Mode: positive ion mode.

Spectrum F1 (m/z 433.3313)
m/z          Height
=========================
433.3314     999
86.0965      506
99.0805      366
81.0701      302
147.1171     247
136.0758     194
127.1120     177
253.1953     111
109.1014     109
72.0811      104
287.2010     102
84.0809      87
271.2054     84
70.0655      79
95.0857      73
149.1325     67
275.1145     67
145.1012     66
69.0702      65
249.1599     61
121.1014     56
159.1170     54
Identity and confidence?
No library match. No formula scored well. Low-mass fragments fit 159.1170 C12H15+, 149.1325 C11H17+, 147.1171 C11H15+, 145.1012 C11H13+, 121.1014 C9H13+, 109.1014 C8H13+, 95.0857 C7H11+, 86.0965 C5H12N+, 84.0809 C5H10N+, 81.0701 C6H9+, 72.0811 C4H10N+, 70.0655 C4H8N+, 69.0702 C5H9+. Eluted at 3.1 min.

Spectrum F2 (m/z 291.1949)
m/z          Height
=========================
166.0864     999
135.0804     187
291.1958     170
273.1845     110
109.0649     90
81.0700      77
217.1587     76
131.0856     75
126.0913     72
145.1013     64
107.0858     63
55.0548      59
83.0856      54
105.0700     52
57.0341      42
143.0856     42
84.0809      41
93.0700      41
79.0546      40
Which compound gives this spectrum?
Ion formula C18H27O3+; adduct and structure open. Some main peaks are unassigned, so the spectrum may be mixed. Eluted at 3.1 min.

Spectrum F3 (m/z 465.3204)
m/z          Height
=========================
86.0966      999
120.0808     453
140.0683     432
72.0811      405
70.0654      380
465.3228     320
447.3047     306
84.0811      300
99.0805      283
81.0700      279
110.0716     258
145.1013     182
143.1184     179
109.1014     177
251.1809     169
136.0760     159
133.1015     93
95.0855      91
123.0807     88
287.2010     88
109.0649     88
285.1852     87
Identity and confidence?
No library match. No formula scored well. Low-mass fragments fit 145.1013 C11H13+, 143.1184 C7H15N2O+, 133.1015 C10H13+, 120.0808 C8H10N+, 109.1014 C8H13+, 95.0855 C7H11+, 86.0966 C5H12N+, 84.0811 C5H10N+, 81.0700 C6H9+, 72.0811 C4H10N+, 70.0654 C4H8N+. Eluted at 3.1 min.

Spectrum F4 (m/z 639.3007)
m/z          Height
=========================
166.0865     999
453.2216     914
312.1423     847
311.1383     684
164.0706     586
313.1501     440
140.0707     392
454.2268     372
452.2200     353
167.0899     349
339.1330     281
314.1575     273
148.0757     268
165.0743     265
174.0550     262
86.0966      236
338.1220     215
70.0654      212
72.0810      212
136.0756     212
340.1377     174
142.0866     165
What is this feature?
C33H43N4O9+; most likely C33H42N4O9 as [M+H]+. No structure assigned. This scan alone may not settle the call. (p = 0.82). Eluted at 3.1 min.
Fragment ions: 453.2216 C22H33N2O8+; 339.1330 C19H19N2O4+; 311.1383 C18H19N2O3+; 174.0550 C10H8NO2+; 166.0865 C9H12NO2+; 164.0706 C9H10NO2+; 148.0757 C9H10NO+; 142.0866 C7H12NO2+; 140.0707 C7H10NO2+; 136.0756 C8H10NO+; 86.0966 C5H12N+; 72.0810 C4H10N+; 70.0654 C4H8N+

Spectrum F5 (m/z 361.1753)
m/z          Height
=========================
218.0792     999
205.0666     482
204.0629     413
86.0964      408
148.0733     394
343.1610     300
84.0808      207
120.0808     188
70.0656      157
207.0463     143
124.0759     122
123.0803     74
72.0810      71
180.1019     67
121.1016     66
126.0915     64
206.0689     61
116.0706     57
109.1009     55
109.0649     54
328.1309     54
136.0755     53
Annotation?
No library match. No formula scored well. Low-mass fragments fit 121.1016 C9H13+, 120.0808 C8H10N+, 116.0706 C5H10NO2+, 109.1009 C8H13+, 86.0964 C5H12N+, 84.0808 C5H10N+, 72.0810 C4H10N+, 70.0656 C4H8N+. Eluted at 3.1 min.

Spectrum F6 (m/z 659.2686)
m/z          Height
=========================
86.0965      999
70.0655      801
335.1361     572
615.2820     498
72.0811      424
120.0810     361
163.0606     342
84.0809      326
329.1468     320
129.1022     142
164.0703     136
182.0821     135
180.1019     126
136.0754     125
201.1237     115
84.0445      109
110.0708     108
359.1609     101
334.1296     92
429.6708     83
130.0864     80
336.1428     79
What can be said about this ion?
C33H40N4NaO9+; most likely C33H40N4O9 as [M+Na]+. No structure assigned. Another ion of the same compound would help confirm this. (p = 0.87). Eluted at 3.1 min.
Fragment ions: 615.2820 C32H40N4NaO7+ loss of CO2; 334.1296 C17H20NO6+; 201.1237 C9H17N2O3+; 182.0821 C9H12NO3+; 180.1019 C10H14NO2+; 164.0703 C9H10NO2+; 136.0754 C8H10NO+; 130.0864 C6H12NO2+; 129.1022 C6H13N2O+; 120.0810 C8H10N+; 110.0708 C5H8N3+; 86.0965 C5H12N+; 84.0809 C5H10N+; 84.0445 C4H6NO+; 72.0811 C4H10N+; 70.0655 C4H8N+

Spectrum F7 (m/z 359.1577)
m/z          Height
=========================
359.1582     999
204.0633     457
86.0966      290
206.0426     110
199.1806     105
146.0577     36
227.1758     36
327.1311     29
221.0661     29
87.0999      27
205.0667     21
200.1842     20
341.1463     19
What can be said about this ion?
C17H24N2NaO5+; most likely C17H24N2O5 as [M+Na]+. No structure assigned. (p = 0.78). Eluted at 3.1 min.
Fragment ions: 359.1582 precursor; 341.1463 C17H22N2NaO4+ loss of H2O; 327.1311 C16H20N2NaO4+ loss of CH4O; 206.0426 C8H9NNaO4+; 204.0633 C9H11NNaO3+; 146.0577 C7H9NNaO+; 86.0966 C5H12N+

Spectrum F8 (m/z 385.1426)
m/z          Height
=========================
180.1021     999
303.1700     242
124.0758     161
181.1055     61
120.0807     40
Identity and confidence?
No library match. Ranked ion formulas (unconfirmed): C17H25N2O6S+, score 0.34. Eluted at 3.2 min.

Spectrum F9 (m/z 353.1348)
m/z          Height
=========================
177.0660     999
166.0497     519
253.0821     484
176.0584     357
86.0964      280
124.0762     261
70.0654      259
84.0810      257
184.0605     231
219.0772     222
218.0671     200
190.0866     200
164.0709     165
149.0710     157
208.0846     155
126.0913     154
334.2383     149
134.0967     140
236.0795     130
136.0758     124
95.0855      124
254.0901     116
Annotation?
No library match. Ranked ion formulas (unconfirmed): C16H21N2O7+, score 0.37. Low-mass fragments fit 134.0967 C9H12N+, 124.0762 C7H10NO+, 95.0855 C7H11+, 86.0964 C5H12N+, 84.0810 C5H10N+, 70.0654 C4H8N+. Eluted at 3.2 min.

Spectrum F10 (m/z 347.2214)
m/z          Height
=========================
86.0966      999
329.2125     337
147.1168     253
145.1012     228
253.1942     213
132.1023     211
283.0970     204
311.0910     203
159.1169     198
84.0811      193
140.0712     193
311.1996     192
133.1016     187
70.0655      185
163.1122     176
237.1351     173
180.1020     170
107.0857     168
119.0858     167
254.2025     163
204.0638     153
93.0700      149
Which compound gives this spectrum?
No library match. No formula scored well. Mass differences fit H2O to 329.2125, 2 H2O to 311.1996. Low-mass fragments fit 163.1122 C11H15O+, 159.1169 C12H15+, 147.1168 C11H15+, 145.1012 C11H13+, 140.0712 C7H10NO2+, 133.1016 C10H13+, 132.1023 C6H14NO2+, 119.0858 C9H11+, 107.0857 C8H11+, 93.0700 C7H9+, 86.0966 C5H12N+, 84.0811 C5H10N+, 70.0655 C4H8N+. Eluted at 3.2 min.

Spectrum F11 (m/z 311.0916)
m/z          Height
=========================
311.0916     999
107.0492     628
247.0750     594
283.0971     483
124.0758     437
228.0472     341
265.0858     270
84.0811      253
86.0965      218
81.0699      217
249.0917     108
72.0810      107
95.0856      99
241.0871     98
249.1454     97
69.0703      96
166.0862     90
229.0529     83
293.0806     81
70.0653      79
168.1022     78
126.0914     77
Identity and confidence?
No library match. No formula scored well. Mass differences fit H2O to 293.0806, CO to 283.0971, CH2O2 to 265.0858, CH2O2 + H2O to 247.0750. Low-mass fragments fit 95.0856 C7H11+, 86.0965 C5H12N+, 84.0811 C5H10N+, 81.0699 C6H9+, 72.0810 C4H10N+, 70.0653 C4H8N+, 69.0703 C5H9+. Eluted at 3.2 min.

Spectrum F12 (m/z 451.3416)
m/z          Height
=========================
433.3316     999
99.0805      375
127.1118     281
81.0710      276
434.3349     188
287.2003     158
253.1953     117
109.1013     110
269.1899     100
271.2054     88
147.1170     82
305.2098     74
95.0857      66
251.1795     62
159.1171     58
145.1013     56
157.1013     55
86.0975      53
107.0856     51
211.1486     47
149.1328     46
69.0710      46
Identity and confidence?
C27H47O5+; most likely C27H46O5 as [M+H]+. No structure assigned. (p = 0.88). Eluted at 3.2 min.
Fragment ions: 433.3316 C27H45O4+ loss of H2O; 305.2098 C19H29O3+; 211.1486 C16H19+; 159.1171 C12H15+; 157.1013 C12H13+; 149.1328 C11H17+; 147.1170 C11H15+; 145.1013 C11H13+; 127.1118 C8H15O+; 109.1013 C8H13+; 107.0856 C8H11+; 99.0805 C6H11O+; 95.0857 C7H11+; 81.0710 C6H9+

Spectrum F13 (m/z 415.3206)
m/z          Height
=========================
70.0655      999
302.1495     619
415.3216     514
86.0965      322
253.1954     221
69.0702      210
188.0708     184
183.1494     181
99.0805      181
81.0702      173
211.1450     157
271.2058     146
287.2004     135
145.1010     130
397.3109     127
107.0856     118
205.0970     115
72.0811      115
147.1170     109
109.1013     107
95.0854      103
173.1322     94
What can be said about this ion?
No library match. No formula scored well. Mass differences fit H2O to 397.3109. Low-mass fragments fit 173.1322 C13H17+, 147.1170 C11H15+, 145.1010 C11H13+, 109.1013 C8H13+, 107.0856 C8H11+, 95.0854 C7H11+, 86.0965 C5H12N+, 81.0702 C6H9+, 72.0811 C4H10N+, 70.0655 C4H8N+, 69.0702 C5H9+. Eluted at 3.2 min.

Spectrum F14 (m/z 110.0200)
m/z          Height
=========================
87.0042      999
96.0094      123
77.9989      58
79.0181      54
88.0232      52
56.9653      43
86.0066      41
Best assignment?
Probably not a sample metabolite as such: magnesium adduct ion, MgC2H4N3O+. This scan alone may not settle the call. (p = 0.90). Eluted at 3.2 min.

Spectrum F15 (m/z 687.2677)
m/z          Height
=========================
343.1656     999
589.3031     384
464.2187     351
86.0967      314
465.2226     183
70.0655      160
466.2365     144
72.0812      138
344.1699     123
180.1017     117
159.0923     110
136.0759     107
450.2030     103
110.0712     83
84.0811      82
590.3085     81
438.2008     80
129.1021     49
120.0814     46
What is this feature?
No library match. No formula scored well. Low-mass fragments fit 110.0712 C5H8N3+, 86.0967 C5H12N+, 84.0811 C5H10N+, 72.0812 C4H10N+, 70.0655 C4H8N+. Eluted at 3.2 min.

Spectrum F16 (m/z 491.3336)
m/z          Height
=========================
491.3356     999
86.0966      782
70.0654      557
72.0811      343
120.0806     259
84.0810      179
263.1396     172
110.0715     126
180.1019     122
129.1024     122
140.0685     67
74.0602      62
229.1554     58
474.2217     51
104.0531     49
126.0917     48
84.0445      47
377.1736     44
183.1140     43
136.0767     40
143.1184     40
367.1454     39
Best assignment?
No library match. No formula scored well. Low-mass fragments fit 143.1184 C7H15N2O+, 136.0767 C8H10NO+, 126.0917 C7H12NO+, 120.0806 C8H10N+, 86.0966 C5H12N+, 84.0810 C5H10N+, 84.0445 C4H6NO+, 74.0602 C3H8NO+, 72.0811 C4H10N+, 70.0654 C4H8N+. Eluted at 3.2 min.

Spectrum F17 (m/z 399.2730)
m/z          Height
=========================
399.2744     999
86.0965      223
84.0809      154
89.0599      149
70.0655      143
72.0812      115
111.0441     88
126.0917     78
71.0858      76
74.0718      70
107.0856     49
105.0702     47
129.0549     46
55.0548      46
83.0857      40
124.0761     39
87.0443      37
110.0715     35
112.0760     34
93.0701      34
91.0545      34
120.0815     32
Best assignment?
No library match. No formula scored well. Low-mass fragments fit 126.0917 C7H12NO+, 124.0761 C7H10NO+, 120.0815 C8H10N+, 112.0760 C6H10NO+, 107.0856 C8H11+, 105.0702 C8H9+, 93.0701 C7H9+, 91.0545 C7H7+, 89.0599 C4H9O2+, 87.0443 C4H7O2+, 86.0965 C5H12N+, 84.0809 C5H10N+, 83.0857 C6H11+, 74.0718 C2H8N3+, 72.0812 C4H10N+, 71.0858 C5H11+, 70.0655 C4H8N+, 55.0548 C4H7+. Eluted at 3.2 min.

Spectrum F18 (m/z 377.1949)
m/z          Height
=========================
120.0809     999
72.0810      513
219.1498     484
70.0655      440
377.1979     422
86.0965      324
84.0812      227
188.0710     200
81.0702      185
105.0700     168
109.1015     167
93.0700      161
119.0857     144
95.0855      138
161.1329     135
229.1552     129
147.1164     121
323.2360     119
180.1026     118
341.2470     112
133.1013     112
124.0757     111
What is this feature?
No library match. No formula scored well. Low-mass fragments fit 161.1329 C12H17+, 147.1164 C11H15+, 133.1013 C10H13+, 120.0809 C8H10N+, 119.0857 C9H11+, 109.1015 C8H13+, 105.0700 C8H9+, 95.0855 C7H11+, 93.0700 C7H9+, 86.0965 C5H12N+, 84.0812 C5H10N+, 81.0702 C6H9+, 72.0810 C4H10N+, 70.0655 C4H8N+. Eluted at 3.2 min.

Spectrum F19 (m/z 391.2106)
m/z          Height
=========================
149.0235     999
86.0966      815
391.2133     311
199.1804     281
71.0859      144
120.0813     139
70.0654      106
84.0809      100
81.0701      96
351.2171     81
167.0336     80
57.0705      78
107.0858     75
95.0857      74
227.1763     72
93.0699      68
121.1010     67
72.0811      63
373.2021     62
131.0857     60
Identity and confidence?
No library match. No formula scored well. Low-mass fragments fit 131.0857 C10H11+, 121.1010 C9H13+, 120.0813 C8H10N+, 107.0858 C8H11+, 95.0857 C7H11+, 93.0699 C7H9+, 86.0966 C5H12N+, 84.0809 C5H10N+, 81.0701 C6H9+, 72.0811 C4H10N+, 71.0859 C5H11+, 70.0654 C4H8N+, 57.0705 C4H9+. Eluted at 3.2 min.

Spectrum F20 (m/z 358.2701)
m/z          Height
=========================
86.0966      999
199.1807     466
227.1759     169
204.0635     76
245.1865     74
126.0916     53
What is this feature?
C18H36N3O4+; most likely C18H35N3O4 as [M+H]+. No structure assigned. (p = 0.98). Eluted at 3.2 min.
Fragment ions: 245.1865 C12H25N2O3+; 227.1759 C12H23N2O2+; 199.1807 C11H23N2O+; 126.0916 C7H12NO+; 86.0966 C5H12N+
Chance of each structure for C18H35N3O4 [M+H]+: Leu-leu-leu, CC(C)CC(N)C(=O)NC(CC(C)C)C(=O)NC(CC(C)C)C(=O)O: 0.15; Ile-Ile-Ile, CCC(C)C(N)C(=O)NC(C(=O)NC(C(=O)O)C(C)CC)C(C)CC: 0.04; none of these: 0.81

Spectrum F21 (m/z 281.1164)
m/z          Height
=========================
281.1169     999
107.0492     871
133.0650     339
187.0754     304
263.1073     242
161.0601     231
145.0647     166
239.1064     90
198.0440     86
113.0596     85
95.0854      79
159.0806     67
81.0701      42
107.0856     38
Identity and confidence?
Ion formula C18H17O3+; adduct and structure open. (p = 1.00). Eluted at 3.2 min.
Fragment ions: 281.1169 precursor; 263.1073 C18H15O2+ loss of H2O; 239.1064 C16H15O2+ loss of C2H2O; 187.0754 C12H11O2+ loss of C6H6O; 161.0601 C10H9O2+; 159.0806 C11H11O+; 145.0647 C10H9O+; 133.0650 C9H9O+; 113.0596 C6H9O2+; 107.0856 C8H11+; 107.0492 C7H7O+; 95.0854 C7H11+; 81.0701 C6H9+
Chance of each structure: Enterolactone, O=C1OCC(Cc2cccc(O)c2)C1Cc1cccc(O)c1 as [M+H-H2O]+: 0.24; O=CC(=Cc1ccc(O)cc1)CC=Cc1ccc(O)cc1 as [M+H]+: 0.09; none of these: 0.67

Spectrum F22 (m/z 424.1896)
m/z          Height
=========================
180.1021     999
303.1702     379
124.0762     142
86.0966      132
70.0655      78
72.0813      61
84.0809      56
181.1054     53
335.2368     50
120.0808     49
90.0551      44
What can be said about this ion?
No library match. Ranked ion formulas (unconfirmed): C20H30N3O5S+, score 0.14. Low-mass fragments fit 124.0762 C7H10NO+, 86.0966 C5H12N+, 84.0809 C5H10N+, 72.0813 C4H10N+, 70.0655 C4H8N+. Eluted at 3.2 min.
